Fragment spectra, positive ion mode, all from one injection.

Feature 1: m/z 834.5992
(184.0739, 100)[C5H15NO4P+] (577.5276, 15)[C34H74O4P+] (441.3017, 14) (124.9960, 12) (438.4960, 11) (780.5657, 11)[C48H79NO5P+] (832.6074, 10) (365.2007, 9) (45.0291, 9) (146.9850, 9)[C4H4O4P+] (260.1060, 8) (164.9911, 8) (467.3143, 8) (834.6037, 8)[C48H85NO8P+ (precursor)] (417.3368, 8)[C27H45O3+] (657.7629, 8) (185.0810, 8)[C9H13O4+] (184.1020, 8) (132.1034, 7) (186.0734, 7) (241.2215, 7) (496.5371, 7) (142.0910, 7) (284.0120, 7) (171.1159, 7)[C13H15+] (449.3378, 7)[C24H50O5P+] (610.4255, 7)[C34H61NO6P+] (347.2802, 7)[C19H39O5+]
Assignment: Ion C48H85NO8P+, likely [M+H]+ of C48H84NO8P; structure open. RT 9.3 min.

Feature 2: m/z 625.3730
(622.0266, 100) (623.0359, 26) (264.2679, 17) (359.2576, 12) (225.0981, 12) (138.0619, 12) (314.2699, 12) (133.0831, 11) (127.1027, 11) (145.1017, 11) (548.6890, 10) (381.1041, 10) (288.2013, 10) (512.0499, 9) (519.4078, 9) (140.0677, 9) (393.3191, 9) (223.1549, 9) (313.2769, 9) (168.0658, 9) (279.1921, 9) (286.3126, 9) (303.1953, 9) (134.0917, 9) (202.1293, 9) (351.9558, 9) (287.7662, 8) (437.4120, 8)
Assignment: Low-mass fragments fit 168.0658 C8H10NO3+, 145.1017 C11H13+. RT 8.7 min.

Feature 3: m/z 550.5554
(492.5501, 100)[C34H70N+] (532.5464, 33)[C36H70NO+] (494.5658, 30)[C34H72N+] (550.5568, 29)[C36H72NO2+ (precursor)] (493.5502, 29) (533.5530, 25) (282.3150, 23)[C19H40N+] (510.5670, 17) (286.1821, 12) (309.2649, 12) (295.2765, 12) (548.4987, 11) (125.1293, 11) (137.0633, 11) (283.3323, 11) (330.3629, 11) (262.1914, 10) (542.3978, 10) (347.2801, 10) (156.1385, 10)[C9H18NO+] (360.1546, 10) (155.1806, 10) (294.2765, 9) (435.9537, 9) (262.2462, 9) (341.7533, 9) (487.3859, 9) (296.3328, 8)[C20H42N+]
Assignment: Best ion formula, uncertain: C36H72NO2+. RT 11.0 min.

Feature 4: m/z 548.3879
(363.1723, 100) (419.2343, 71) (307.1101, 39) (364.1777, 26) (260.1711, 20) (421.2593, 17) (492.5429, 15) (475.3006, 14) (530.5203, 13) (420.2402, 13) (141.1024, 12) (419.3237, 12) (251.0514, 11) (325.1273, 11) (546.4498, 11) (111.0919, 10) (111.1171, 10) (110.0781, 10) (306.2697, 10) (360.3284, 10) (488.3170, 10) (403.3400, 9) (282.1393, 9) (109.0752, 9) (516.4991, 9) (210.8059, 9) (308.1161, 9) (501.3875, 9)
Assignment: Low-mass fragments fit 141.1024 C7H13N2O+, 111.1171 C8H15+, 111.0919 C6H11N2+, 109.0752 C6H9N2+. RT 9.7 min.

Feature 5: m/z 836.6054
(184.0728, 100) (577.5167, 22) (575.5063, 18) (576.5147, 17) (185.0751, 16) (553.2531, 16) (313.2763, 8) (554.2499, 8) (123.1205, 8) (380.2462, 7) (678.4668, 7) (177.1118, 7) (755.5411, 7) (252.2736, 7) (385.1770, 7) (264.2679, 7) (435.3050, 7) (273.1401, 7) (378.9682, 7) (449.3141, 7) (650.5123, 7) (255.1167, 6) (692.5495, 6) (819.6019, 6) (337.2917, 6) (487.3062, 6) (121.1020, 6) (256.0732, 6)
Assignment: Low-mass fragments fit 121.1020 C9H13+. RT 8.1 min.

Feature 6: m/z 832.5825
(184.0736, 100)[C5H15NO4P+] (439.5097, 11) (441.2860, 11) (830.5504, 10) (413.2662, 8) (497.5669, 8) (125.0005, 8)[C2H6O4P+] (419.3439, 8) (186.0762, 7) (418.3351, 7) (602.3932, 7) (150.1029, 7) (208.1349, 7) (185.0681, 7) (676.4246, 6) (496.5434, 6)[C33H70NO+] (161.1255, 6) (504.3471, 6)[C26H51NO6P+] (146.9802, 6) (334.2656, 6) (442.2969, 6)[C27H40NO4+] (774.5004, 6) (566.4111, 6) (104.1031, 6) (175.0989, 6) (304.0854, 6) (401.3423, 6)[C27H45O2+] (772.4958, 6)
Assignment: Ion C48H83NO8P+, likely [M+H]+ of C48H82NO8P; structure open. RT 9.3 min.

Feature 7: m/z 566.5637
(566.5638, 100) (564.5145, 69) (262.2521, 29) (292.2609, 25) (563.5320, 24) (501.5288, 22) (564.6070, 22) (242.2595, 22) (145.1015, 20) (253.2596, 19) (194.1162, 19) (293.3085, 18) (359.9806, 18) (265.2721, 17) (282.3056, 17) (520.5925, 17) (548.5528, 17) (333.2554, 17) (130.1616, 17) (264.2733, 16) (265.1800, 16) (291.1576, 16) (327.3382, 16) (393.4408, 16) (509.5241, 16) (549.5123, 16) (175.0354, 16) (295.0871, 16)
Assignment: Neutral losses: H2O to 548.5528. Low-mass fragments fit 145.1015 C11H13+. RT 11.2 min.

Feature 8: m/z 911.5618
(553.2558, 100)[C26H43NaO9P+] (554.2616, 42) (283.0161, 14) (555.2614, 13) (211.0076, 12)[C5H7O9+] (780.6112, 12) (782.5673, 12) (273.1927, 11) (134.0339, 10) (569.2379, 10)[C24H42O13P+] (506.3078, 9) (517.3160, 9) (628.5513, 9) (267.1322, 9) (164.9142, 9) (317.0734, 9) (582.3544, 9) (327.1980, 9) (191.1039, 8)[C10H16NaO2+] (314.9145, 8) (653.4918, 8) (633.2944, 8) (726.5557, 8) (515.1933, 8) (619.5488, 8)[C36H75O7+] (544.3107, 8) (119.0849, 7)[C9H11+] (381.2971, 7)
Assignment: Best ion formula, uncertain: C47H85NaO13P+. RT 8.2 min.

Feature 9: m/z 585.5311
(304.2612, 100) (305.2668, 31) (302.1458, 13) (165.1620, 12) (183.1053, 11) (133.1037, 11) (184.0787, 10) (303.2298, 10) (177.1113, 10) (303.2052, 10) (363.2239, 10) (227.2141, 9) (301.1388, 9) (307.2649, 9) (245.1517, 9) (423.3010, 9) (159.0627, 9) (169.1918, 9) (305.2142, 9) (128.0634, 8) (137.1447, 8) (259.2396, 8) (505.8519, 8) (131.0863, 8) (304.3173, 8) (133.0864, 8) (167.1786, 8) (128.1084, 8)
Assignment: Low-mass fragments fit 167.1786 C12H23+, 133.0864 C6H13O3+, 131.0863 C10H11+. RT 7.8 min.

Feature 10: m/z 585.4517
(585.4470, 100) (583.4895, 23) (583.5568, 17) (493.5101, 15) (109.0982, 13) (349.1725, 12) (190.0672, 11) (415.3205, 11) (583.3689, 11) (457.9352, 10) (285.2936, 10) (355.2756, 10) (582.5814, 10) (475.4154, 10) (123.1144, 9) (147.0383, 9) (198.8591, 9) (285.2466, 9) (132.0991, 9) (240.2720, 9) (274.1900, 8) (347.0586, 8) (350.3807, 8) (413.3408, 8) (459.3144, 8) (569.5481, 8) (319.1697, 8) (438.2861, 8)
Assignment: Best ion formula, uncertain: C37H61O5+. RT 10.8 min.

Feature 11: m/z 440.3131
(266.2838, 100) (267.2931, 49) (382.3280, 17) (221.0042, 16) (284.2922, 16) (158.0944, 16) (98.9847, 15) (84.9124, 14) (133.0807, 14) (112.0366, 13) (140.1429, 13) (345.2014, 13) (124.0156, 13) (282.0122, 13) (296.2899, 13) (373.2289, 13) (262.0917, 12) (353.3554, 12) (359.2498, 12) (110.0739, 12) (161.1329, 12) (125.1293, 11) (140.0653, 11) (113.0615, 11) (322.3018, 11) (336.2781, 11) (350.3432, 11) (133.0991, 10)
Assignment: Low-mass fragments fit 161.1329 C12H17+, 140.1429 C9H18N+. Tentative formulas, best first: C21H47NO6P+ 0.22. RT 6.4 min.

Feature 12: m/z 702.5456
(184.0735, 100)[C5H15NO4P+] (339.2882, 33)[C21H39O3+] (185.0799, 20)[C9H13O4+] (341.2941, 17) (563.5421, 15)[C37H71O3+] (563.5107, 14) (364.2602, 13)[C18H39NO4P+] (199.1587, 12) (109.1000, 12)[C8H13+] (154.8298, 12) (394.3444, 11)[C21H49NO3P+] (127.1497, 11) (264.2780, 11) (644.6406, 11) (352.1831, 10) (179.1143, 10) (282.2860, 10) (340.2929, 10) (334.2000, 10)[C19H28NO4+] (248.2427, 10) (527.3746, 10) (198.0886, 9)[C6H17NO4P+] (373.3556, 9) (139.0719, 9) (658.3950, 9) (247.2353, 9) (561.5257, 9)[C37H69O3+] (114.1356, 9)
Assignment: Best ion formula, uncertain: C39H77NO7P+. RT 9.6 min.

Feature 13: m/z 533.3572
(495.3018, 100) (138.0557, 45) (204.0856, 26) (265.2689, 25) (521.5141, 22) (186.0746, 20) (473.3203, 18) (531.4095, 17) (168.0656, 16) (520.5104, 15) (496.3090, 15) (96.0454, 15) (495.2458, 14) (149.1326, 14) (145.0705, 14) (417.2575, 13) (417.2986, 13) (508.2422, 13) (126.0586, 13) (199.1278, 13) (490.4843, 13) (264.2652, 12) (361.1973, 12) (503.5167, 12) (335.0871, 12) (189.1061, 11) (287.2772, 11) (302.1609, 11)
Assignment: Low-mass fragments fit 149.1326 C11H17+, 138.0557 C7H8NO2+. RT 9.0 min.

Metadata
Organism listed for the study: Pseudomonas aeruginosa group
Acquired on: maXis
Study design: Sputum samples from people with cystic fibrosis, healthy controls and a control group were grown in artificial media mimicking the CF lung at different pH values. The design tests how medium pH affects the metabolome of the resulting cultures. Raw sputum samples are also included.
Run details: health: cystic fibrosis; material: sputum culture in artificial CF medium; setting: pH 5
Project: WinCF pH Experiments
